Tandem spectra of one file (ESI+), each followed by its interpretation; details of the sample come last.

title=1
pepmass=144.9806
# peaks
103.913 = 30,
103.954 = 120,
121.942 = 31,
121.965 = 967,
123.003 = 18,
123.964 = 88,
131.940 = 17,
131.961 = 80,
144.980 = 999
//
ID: Likely inorganic or metal-containing ion. A better scan would help confirm this. RT 571 s.

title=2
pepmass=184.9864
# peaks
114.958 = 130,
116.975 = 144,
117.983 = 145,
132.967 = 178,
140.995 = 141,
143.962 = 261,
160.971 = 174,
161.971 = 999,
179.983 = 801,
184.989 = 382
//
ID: Likely inorganic or metal-containing ion. A better scan would help confirm this. RT 598 s.

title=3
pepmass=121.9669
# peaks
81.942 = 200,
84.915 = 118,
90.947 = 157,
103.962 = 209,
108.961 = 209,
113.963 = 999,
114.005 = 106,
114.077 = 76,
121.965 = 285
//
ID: Likely inorganic or metal-containing ion. A better scan would help confirm this. RT 599 s.

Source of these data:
Acquired on: maXis
Sample: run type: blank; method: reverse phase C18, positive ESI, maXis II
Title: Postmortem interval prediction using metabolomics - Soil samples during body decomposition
